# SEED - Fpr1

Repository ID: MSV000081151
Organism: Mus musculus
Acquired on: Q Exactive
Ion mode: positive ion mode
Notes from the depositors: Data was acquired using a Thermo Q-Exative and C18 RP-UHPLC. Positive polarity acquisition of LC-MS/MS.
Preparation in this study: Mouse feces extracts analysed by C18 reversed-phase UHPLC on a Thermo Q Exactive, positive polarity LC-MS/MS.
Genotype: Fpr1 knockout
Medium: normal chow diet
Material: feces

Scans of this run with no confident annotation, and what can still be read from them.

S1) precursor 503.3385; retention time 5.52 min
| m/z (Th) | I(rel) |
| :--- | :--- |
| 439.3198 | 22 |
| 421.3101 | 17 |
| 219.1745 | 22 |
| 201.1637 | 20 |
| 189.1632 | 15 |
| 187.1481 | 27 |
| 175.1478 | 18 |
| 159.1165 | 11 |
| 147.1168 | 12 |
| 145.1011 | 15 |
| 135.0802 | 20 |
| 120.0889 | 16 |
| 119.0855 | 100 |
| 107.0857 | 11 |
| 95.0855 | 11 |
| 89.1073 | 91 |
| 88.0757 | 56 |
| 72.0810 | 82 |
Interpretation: [M+H]+ of C30H46O6; best candidate, uncertain: Medicagenic acid, CC1(C)CCC2(C(=O)O)CCC3(C)C(=CCC4C5(C)CC(O)C(O)C(C)(C(=O)O)C5CCC43C)C2C1. This scan alone may not settle the call. Confidence 0.53.
Possible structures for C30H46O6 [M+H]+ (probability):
  0.53 Medicagenic acid, CC1(C)CCC2(C(=O)O)CCC3(C)C(=CCC4C5(C)CC(O)C(O)C(C)(C(=O)O)C5CCC43C)C2C1
  0.47 none of these
Annotated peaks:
  439.3198 C29H43O3+ (loss of CH2O2 + H2O)
  421.3101 C29H41O2+ (loss of CH6O4)
  219.1745 C15H23O+
  201.1637 C15H21+
  189.1632 C14H21+
  187.1481 C14H19+
  175.1478 C13H19+
  159.1165 C12H15+
  147.1168 C11H15+
  145.1011 C11H13+
  135.0802 C9H11O+
  119.0855 C9H11+
  107.0857 C8H11+
  95.0855 C7H11+

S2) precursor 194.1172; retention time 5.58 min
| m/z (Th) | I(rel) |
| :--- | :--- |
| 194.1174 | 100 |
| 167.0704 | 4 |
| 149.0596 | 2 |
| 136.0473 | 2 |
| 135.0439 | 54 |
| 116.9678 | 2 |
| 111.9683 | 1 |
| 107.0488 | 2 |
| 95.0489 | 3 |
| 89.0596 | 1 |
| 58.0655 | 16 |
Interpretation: [M]+ of C11H16NO2; best candidate, uncertain: (4-carboxyphenyl)methyl-trimethylazanium, C[N+](C)(C)Cc1ccc(C(=O)O)cc1. Confidence 0.57.
Possible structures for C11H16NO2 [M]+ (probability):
  0.57 (4-carboxyphenyl)methyl-trimethylazanium, C[N+](C)(C)Cc1ccc(C(=O)O)cc1
  0.06 (3-carboxyphenyl)methyl-trimethylazanium, C[N+](C)(C)Cc1cccc(C(=O)O)c1
  0.37 none of these
Annotated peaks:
  194.1174 precursor
  135.0439 C8H7O2+ (loss of C3H9N)
  107.0488 C7H7O+ (loss of C4H9NO)
  95.0489 C6H7O+ (loss of C5H9NO)
  58.0655 C3H8N+

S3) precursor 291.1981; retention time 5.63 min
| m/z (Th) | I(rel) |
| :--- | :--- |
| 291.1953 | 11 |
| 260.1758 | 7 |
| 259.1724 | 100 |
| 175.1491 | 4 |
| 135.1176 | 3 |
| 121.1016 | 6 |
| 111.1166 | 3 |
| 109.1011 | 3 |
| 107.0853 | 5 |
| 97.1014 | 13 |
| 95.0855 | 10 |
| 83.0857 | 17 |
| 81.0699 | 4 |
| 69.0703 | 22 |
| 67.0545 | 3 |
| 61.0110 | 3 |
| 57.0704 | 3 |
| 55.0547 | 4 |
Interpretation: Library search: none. Candidate ion formulas, none certain: C15H31O3S+ (score 0.44, explains 91%). Precursor loses CH4O to 259.1724. By mass alone: 97.1014 C7H13+, 83.0857 C6H11+, 69.0703 C5H9+.

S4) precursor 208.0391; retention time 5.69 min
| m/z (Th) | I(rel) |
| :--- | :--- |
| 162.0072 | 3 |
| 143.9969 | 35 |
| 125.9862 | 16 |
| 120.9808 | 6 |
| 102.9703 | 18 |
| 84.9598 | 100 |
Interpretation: Probably not a sample metabolite as such: calcium adduct ion, CaC7H10N3O2+. Confidence 0.80.

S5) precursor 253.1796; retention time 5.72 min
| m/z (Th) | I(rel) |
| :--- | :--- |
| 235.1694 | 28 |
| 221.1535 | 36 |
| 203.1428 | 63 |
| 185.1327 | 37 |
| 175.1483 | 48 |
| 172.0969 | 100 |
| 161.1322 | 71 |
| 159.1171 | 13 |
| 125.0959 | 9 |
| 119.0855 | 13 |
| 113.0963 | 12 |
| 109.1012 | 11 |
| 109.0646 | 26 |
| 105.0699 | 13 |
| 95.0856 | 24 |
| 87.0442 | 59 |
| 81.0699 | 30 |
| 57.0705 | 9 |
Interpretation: Likely formula C15H24O3 ([M+H]+, ion C15H25O3+). Confidence 0.77.
Possible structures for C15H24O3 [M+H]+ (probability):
  0.13 CCC=CCC1C(=O)CCC1CCCC(=O)OC
  0.04 methyl 9-(5-oxocyclopenten-1-yl)nonanoate, COC(=O)CCCCCCCCC1=CCCC1=O
  0.04 COC(=O)CC1CC2=C(C)CCCC2(C)CC1O
  0.79 none of these
Annotated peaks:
  235.1694 C15H23O2+ (loss of H2O)
  221.1535 C14H21O2+ (loss of CH4O)
  203.1428 C14H19O+ (loss of CH6O2)
  185.1327 C14H17+ (loss of CH8O3)
  175.1483 C13H19+ (loss of C2H6O3)
  161.1322 C12H17+ (loss of C3H8O3)
  159.1171 C12H15+ (loss of C3H10O3)
  125.0959 C8H13O+
  119.0855 C9H11+
  113.0963 C7H13O+
  109.1012 C8H13+
  109.0646 C7H9O+
  105.0699 C8H9+
  95.0856 C7H11+
  87.0442 C4H7O2+
  81.0699 C6H9+
  57.0705 C4H9+

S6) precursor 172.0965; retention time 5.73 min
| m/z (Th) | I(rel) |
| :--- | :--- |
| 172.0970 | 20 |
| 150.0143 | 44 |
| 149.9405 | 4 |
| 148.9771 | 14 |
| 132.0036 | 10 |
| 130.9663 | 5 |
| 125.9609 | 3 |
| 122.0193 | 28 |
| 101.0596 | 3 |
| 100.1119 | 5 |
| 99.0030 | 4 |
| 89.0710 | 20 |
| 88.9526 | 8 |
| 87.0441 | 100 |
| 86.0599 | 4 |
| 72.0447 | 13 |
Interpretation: Best ion formula, uncertain: C8H14NO3+.

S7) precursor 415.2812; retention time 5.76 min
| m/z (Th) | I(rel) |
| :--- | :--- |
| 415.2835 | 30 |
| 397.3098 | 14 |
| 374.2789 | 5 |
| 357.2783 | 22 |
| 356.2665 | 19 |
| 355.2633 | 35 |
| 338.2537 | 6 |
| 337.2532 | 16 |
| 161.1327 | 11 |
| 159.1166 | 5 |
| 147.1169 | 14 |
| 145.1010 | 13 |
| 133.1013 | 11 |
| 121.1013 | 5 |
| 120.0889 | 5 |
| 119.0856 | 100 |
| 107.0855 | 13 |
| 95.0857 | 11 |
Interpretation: Likely Deoxycholic acid, CC(CCC(=O)O)C1CCC2C3CCC4CC(O)CCC4(C)C3CC(O)C12C or a close isomer (C24H40O4, [M+Na]+). Likely class: Steroids and steroid derivatives. Confidence 0.88.
Possible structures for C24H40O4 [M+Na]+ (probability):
  0.48 Deoxycholic acid, CC(CCC(=O)O)C1CCC2C3CCC4CC(O)CCC4(C)C3CC(O)C12C
  0.10 ChenoDeoxyCholic acid, CC(CCC(=O)O)C1CCC2C3C(O)CC4CC(O)CCC4(C)C3CCC12C
  0.09 Isodeoxycholic acid, CC(CCC(=O)O)C1CCC2C3C(O)CC4CCCCC4(C)C3CC(O)C12C
  0.09 CC(CCC(=O)O)C1CCC2C3CCC4CC(O)CCC4(C)C3C(O)CC12C
  0.07 1beta,3alpha-Dihydroxy-5beta-cholan-24-oic Acid, CC(CCC(=O)O)C1CCC2C3CCC4CC(O)CC(O)C4(C)C3CCC12C
  0.17 none of these
Annotated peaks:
  415.2835 precursor
  355.2633 C24H35O2+ (loss of H5NaO2)
  337.2532 C24H33O+ (loss of H7NaO3)
  161.1327 C12H17+
  159.1166 C12H15+
  147.1169 C11H15+
  145.1010 C11H13+
  133.1013 C10H13+
  121.1013 C9H13+
  119.0856 C9H11+
  107.0855 C8H11+
  95.0857 C7H11+

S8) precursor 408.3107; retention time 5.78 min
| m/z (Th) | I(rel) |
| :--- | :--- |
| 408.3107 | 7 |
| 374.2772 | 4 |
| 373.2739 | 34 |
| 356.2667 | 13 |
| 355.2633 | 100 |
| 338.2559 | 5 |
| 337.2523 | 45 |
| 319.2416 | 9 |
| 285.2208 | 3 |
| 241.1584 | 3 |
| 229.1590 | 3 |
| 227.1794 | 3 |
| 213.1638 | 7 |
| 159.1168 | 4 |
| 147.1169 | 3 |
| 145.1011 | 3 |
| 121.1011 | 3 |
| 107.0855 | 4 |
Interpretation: Tentatively 7alpha-hydroxy-3-oxo-5beta-cholan-24-oate, CC(CCC(=O)O)C1CCC2C3C(O)CC4CC(=O)CCC4(C)C3CCC12C or a related isomer (C24H38O4, [M+NH4]+). Likely class: Steroids and steroid derivatives. Confidence 0.68.
Possible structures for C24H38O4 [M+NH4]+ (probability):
  0.30 Apocholic acid, CC(CCC(=O)O)C1CCC2=C3CCC4CC(O)CCC4(C)C3CC(O)C21C
  0.12 7alpha-hydroxy-3-oxo-5beta-cholan-24-oate, CC(CCC(=O)O)C1CCC2C3C(O)CC4CC(=O)CCC4(C)C3CCC12C
  0.58 none of these
Annotated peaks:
  408.3107 precursor
  373.2739 C24H37O3+ (loss of H2O + NH3)
  355.2633 C24H35O2+ (loss of 2 H2O + NH3)
  337.2523 C24H33O+ (loss of H9NO3)
  319.2416 C24H31+ (loss of H11NO4)
  213.1638 C16H21+
  159.1168 C12H15+

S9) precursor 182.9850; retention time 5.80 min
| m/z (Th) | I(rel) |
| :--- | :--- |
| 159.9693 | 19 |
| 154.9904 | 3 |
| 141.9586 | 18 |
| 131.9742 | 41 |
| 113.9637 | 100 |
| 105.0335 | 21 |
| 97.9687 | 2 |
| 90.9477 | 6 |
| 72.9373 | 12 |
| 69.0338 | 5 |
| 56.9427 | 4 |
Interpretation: Likely inorganic or metal-containing ion. Confidence 0.80.

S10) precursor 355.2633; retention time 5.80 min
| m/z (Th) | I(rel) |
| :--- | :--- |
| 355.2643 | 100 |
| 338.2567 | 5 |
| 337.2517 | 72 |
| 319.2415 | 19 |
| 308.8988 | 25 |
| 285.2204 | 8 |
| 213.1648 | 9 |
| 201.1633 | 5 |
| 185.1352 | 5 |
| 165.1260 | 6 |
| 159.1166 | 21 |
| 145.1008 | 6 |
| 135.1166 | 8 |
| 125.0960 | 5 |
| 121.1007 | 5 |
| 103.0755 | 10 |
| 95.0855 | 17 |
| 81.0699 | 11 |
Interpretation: Best ion formula, uncertain: C24H35O2+. Possibly formed in the source. Confidence 0.85.
Annotated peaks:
  355.2643 precursor
  337.2517 C24H33O+ (loss of H2O)
  319.2415 C24H31+ (loss of 2 H2O)
  285.2204 C20H29O+ (loss of C4H6O)
  213.1648 C16H21+
  201.1633 C15H21+
  159.1166 C12H15+
  145.1008 C11H13+
  135.1166 C10H15+
  125.0960 C8H13O+
  121.1007 C9H13+
  103.0755 C5H11O2+
  95.0855 C7H11+
  81.0699 C6H9+

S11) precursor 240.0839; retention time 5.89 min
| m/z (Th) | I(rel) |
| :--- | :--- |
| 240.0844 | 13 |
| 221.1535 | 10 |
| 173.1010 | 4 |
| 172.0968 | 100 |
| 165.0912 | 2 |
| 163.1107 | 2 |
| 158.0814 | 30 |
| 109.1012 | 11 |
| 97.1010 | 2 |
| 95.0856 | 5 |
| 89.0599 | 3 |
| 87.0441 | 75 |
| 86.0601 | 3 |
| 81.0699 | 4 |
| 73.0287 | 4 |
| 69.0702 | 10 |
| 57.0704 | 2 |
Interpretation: Best ion formula, uncertain: C9H15NNaO5+. This ion alone may not settle the call. Confidence 0.86.
Annotated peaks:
  240.0844 precursor
  172.0968 C8H14NO3+ (loss of CHNaO2)
  158.0814 C7H12NO3+ (loss of C2H3NaO2)
  109.1012 C8H13+
  95.0856 C7H11+
  87.0441 C4H7O2+
  73.0287 C3H5O2+
  69.0702 C5H9+

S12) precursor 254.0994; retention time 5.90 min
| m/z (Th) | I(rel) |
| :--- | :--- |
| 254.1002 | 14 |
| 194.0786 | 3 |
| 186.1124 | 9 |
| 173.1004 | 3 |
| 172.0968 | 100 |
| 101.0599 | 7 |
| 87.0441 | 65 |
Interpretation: [M+Na]+ of C10H17NO5; best candidate, uncertain: 2-[acetyl(2-acetyloxyethyl)amino]ethyl acetate, CC(=O)OCCN(CCOC(C)=O)C(C)=O. Confidence 0.65.
Possible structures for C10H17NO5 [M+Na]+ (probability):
  0.65 2-[acetyl(2-acetyloxyethyl)amino]ethyl acetate, CC(=O)OCCN(CCOC(C)=O)C(C)=O
  0.35 none of these
Annotated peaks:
  254.1002 precursor
  186.1124 C9H16NO3+ (loss of CHNaO2)
  172.0968 C8H14NO3+ (loss of C2H3NaO2)
  101.0599 C5H9O2+
  87.0441 C4H7O2+

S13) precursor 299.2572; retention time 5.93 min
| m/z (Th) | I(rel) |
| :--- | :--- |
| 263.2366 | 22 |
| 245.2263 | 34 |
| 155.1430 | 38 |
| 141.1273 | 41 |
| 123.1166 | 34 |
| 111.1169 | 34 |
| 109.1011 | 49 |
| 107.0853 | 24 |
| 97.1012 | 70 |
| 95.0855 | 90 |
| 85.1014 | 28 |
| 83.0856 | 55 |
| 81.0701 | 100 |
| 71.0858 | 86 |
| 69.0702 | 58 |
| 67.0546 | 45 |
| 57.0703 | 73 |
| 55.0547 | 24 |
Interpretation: Likely formula C18H34O3 ([M+H]+, ion C18H35O3+). Likely class: Fatty Acyls. Confidence 0.84.
Possible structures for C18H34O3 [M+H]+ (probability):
  0.30 9-Oxooctadecanoic acid, CCCCCCCCCC(=O)CCCCCCCC(=O)O
  0.05 10-Oxooctadecanoic acid, CCCCCCCCC(=O)CCCCCCCCC(=O)O
  0.04 FA 18:1+1O, CCCCCCCCC1OC1CCCCCCCC(=O)O
  0.61 none of these
Annotated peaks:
  263.2366 C18H31O+ (loss of 2 H2O)
  245.2263 C18H29+ (loss of 3 H2O)
  155.1430 C10H19O+
  141.1273 C9H17O+
  123.1166 C9H15+
  111.1169 C8H15+
  109.1011 C8H13+
  107.0853 C8H11+
  97.1012 C7H13+
  95.0855 C7H11+
  85.1014 C6H13+
  83.0856 C6H11+
  81.0701 C6H9+
  71.0858 C5H11+
  69.0702 C5H9+
  67.0546 C5H7+
  57.0703 C4H9+
  55.0547 C4H7+

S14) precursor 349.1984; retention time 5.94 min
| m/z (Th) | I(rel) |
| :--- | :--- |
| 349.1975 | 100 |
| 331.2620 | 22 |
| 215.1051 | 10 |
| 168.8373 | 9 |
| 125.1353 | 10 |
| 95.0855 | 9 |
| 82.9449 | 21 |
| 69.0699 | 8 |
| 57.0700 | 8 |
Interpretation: The ion is C18H30NaO5+. This ion alone may not settle the call.

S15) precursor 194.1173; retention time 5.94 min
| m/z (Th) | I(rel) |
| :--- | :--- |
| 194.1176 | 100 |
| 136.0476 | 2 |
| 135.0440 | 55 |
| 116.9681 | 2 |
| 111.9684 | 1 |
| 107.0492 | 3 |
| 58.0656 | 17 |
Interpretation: [M]+ of C11H16NO2; best candidate, uncertain: (4-carboxyphenyl)methyl-trimethylazanium, C[N+](C)(C)Cc1ccc(C(=O)O)cc1. Confidence 0.58.
Possible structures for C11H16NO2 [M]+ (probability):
  0.58 (4-carboxyphenyl)methyl-trimethylazanium, C[N+](C)(C)Cc1ccc(C(=O)O)cc1
  0.06 (3-carboxyphenyl)methyl-trimethylazanium, C[N+](C)(C)Cc1cccc(C(=O)O)c1
  0.36 none of these
Annotated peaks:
  194.1176 precursor
  135.0440 C8H7O2+ (loss of C3H9N)
  107.0492 C7H7O+ (loss of C4H9NO)
  58.0656 C3H8N+

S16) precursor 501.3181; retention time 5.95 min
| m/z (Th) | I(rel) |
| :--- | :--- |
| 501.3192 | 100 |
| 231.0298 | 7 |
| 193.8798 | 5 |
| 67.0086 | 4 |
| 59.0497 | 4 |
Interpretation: Best ion formula, uncertain: C30H45O6+. This scan alone may not settle the call. Confidence 0.75.
Possible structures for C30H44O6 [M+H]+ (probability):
  0.05 C=C(C(=O)O)C1CCC2(C)C(C(=O)C=C3C4CC(C)(C)CCC4(C(=O)O)CCC32C)C1(C)CCCO
  0.03 CC1CC(=O)C2(C)CCC3(C)C(=C2C1C)C(=O)C(O)C1C2(C)CCC(O)C(C)(C(=O)O)C2CCC13C
  0.03 CC1CCC2(C(=O)O)CCC3(C)C(=CC(=O)C4C5(C)CCC(=O)C(C)(CO)C5CCC43C)C2C1(C)O
  0.89 none of these
Annotated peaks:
  501.3192 precursor
  231.0298 C12H7O5+
  59.0497 C3H7O+

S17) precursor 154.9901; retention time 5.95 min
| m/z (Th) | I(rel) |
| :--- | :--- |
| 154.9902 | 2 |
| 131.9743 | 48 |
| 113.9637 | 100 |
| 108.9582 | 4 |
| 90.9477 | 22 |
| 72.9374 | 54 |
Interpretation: Likely inorganic or metal-containing ion. Confidence 0.80.

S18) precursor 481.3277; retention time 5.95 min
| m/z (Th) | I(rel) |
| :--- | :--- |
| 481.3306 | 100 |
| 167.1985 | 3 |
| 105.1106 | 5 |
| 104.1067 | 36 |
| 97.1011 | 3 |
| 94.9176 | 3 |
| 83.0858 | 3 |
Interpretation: The ion is C29H46NaO4+. This ion alone may not settle the call.

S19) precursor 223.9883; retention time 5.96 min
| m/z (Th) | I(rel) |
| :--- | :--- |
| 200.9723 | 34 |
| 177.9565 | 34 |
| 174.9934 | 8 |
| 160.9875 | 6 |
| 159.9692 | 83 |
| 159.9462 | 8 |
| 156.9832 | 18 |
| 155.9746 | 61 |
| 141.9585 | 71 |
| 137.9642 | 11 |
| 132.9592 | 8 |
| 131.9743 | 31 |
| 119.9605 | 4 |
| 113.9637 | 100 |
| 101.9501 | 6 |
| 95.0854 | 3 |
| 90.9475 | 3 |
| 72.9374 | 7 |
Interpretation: Likely inorganic or metal-containing ion. Confidence 0.80.

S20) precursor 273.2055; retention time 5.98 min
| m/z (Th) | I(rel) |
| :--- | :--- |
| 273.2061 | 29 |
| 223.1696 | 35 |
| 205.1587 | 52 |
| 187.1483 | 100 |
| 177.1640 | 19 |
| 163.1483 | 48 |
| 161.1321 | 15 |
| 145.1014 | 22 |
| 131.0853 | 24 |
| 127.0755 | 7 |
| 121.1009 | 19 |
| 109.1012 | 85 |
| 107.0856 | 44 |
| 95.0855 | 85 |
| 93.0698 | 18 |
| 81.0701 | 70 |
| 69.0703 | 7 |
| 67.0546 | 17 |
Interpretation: Tentatively the lipid FA 14:1;O2 methyl ester (C15H28O4, [M+H]+). Confidence 0.54.
Annotated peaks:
  273.2061 precursor
  223.1696 C14H23O2+ (loss of CH6O2)
  205.1587 C14H21O+ (loss of CH8O3)
  187.1483 C14H19+ (loss of CH10O4)
  177.1640 C13H21+ (loss of C2H8O4)
  163.1483 C12H19+
  161.1321 C12H17+
  145.1014 C11H13+
  131.0853 C10H11+
  127.0755 C7H11O2+
  121.1009 C9H13+
  109.1012 C8H13+
  107.0856 C8H11+
  95.0855 C7H11+
  93.0698 C7H9+
  81.0701 C6H9+
  69.0703 C5H9+
  67.0546 C5H7+

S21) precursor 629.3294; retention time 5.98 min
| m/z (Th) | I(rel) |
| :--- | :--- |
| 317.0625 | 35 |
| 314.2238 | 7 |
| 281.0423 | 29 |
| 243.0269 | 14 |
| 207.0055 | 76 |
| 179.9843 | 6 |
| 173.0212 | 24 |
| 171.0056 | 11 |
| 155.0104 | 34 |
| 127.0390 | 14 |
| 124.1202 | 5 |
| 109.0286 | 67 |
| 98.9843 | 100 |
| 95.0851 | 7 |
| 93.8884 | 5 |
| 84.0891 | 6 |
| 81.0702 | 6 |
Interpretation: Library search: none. Candidate ion formulas, none certain: C28H54O13P+ (score 0.70, explains 88%); C33H50NaO10+ (score 0.22, explains 88%). If right, neutral C28H53O13P, [M+H]+. Under C28H54O13P+: peaks explained: 317.0625 C9H18O10P+, 281.0423 C9H14O8P+, 243.0269 C6H12O8P+, 207.0055 C6H8O6P+, 173.0212 C3H10O6P+, 171.0056 C3H8O6P+, 155.0104 C3H8O5P+, 127.0390 C6H7O3+, 109.0286 C6H5O2+, 98.9843 H4O4P+, 95.0851 C7H11+, 81.0702 C6H9+.

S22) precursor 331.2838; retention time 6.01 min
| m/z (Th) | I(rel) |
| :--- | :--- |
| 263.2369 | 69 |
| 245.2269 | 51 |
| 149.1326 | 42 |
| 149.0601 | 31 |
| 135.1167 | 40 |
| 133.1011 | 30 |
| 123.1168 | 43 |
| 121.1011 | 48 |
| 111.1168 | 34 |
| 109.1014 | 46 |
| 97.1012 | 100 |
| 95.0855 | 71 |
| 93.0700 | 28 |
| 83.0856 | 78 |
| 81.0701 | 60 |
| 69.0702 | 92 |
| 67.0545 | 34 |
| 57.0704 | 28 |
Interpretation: Tentatively methyl 10,18-dihydroxyoctadecanoate, COC(=O)CCCCCCCCC(O)CCCCCCCCO or a related isomer (C19H38O4, [M+H]+). Likely class: Fatty Acyls. Confidence 0.51.
Possible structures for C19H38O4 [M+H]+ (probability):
  0.18 methyl 9,18-dihydroxyoctadecanoate, COC(=O)CCCCCCCC(O)CCCCCCCCCO
  0.16 methyl 10,18-dihydroxyoctadecanoate, COC(=O)CCCCCCCCC(O)CCCCCCCCO
  0.04 methyl 9,10-dihydroxyoctadecanoate, CCCCCCCCC(O)C(O)CCCCCCCC(=O)OC
  0.62 none of these
Annotated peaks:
  263.2369 C18H31O+ (loss of CH8O3)
  245.2269 C18H29+ (loss of CH10O4)
  149.1326 C11H17+
  135.1167 C10H15+
  133.1011 C10H13+
  123.1168 C9H15+
  121.1011 C9H13+
  111.1168 C8H15+
  109.1014 C8H13+
  97.1012 C7H13+
  95.0855 C7H11+
  93.0700 C7H9+
  83.0856 C6H11+
  81.0701 C6H9+
  69.0702 C5H9+
  67.0545 C5H7+
  57.0704 C4H9+

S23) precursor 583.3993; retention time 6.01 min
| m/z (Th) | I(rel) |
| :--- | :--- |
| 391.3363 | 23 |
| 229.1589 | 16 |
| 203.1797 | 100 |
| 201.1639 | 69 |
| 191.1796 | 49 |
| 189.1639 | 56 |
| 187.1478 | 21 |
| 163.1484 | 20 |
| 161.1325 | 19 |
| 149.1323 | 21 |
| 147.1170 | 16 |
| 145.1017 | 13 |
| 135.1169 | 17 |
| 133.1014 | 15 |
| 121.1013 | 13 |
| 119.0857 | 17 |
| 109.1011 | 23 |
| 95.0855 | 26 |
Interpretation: Best ion formula, uncertain: C36H55O6+. Confidence 0.87.
Annotated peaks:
  391.3363 C29H43+
  229.1589 C16H21O+
  203.1797 C15H23+
  201.1639 C15H21+
  191.1796 C14H23+
  189.1639 C14H21+
  187.1478 C14H19+
  163.1484 C12H19+
  161.1325 C12H17+
  149.1323 C11H17+
  147.1170 C11H15+
  145.1017 C11H13+
  135.1169 C10H15+
  133.1014 C10H13+
  121.1013 C9H13+
  119.0857 C9H11+
  109.1011 C8H13+
  95.0855 C7H11+

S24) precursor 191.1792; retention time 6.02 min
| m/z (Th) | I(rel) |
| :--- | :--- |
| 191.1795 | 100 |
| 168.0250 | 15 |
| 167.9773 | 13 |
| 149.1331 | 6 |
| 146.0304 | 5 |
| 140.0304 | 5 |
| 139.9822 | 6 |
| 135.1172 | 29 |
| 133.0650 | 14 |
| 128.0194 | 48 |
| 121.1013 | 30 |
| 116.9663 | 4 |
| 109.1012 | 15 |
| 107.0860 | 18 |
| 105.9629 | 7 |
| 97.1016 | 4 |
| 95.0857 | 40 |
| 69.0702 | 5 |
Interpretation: Best ion formula, uncertain: C14H23+. Confidence 0.81.
Annotated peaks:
  191.1795 precursor
  149.1331 C11H17+ (loss of C3H6)
  135.1172 C10H15+ (loss of C4H8)
  121.1013 C9H13+ (loss of C5H10)
  109.1012 C8H13+ (loss of C6H10)
  107.0860 C8H11+ (loss of C6H12)
  97.1016 C7H13+ (loss of C7H10)
  95.0857 C7H11+ (loss of C7H12)
  69.0702 C5H9+

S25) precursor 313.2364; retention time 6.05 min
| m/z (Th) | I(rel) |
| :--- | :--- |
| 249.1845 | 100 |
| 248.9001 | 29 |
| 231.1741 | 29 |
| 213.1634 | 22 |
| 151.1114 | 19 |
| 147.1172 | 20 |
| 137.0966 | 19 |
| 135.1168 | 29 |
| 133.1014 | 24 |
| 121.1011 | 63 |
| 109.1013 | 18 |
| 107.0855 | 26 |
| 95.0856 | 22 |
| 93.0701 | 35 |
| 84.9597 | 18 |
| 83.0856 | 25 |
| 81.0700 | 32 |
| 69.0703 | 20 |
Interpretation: Tentatively dimethyl (E)-hexadec-7-enedioate, COC(=O)CCCCCC=CCCCCCCCC(=O)OC or a related isomer (C18H32O4, [M+H]+). Confidence 0.50.
Possible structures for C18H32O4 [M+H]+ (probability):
  0.35 dimethyl (E)-hexadec-7-enedioate, COC(=O)CCCCCC=CCCCCCCCC(=O)OC
  0.65 none of these
Annotated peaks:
  249.1845 C16H25O2+ (loss of C2H8O2)
  231.1741 C16H23O+ (loss of C2H10O3)
  213.1634 C16H21+
  151.1114 C10H15O+
  147.1172 C11H15+
  137.0966 C9H13O+
  135.1168 C10H15+
  133.1014 C10H13+
  121.1011 C9H13+
  109.1013 C8H13+
  107.0855 C8H11+
  95.0856 C7H11+
  93.0701 C7H9+
  83.0856 C6H11+
  81.0700 C6H9+
  69.0703 C5H9+
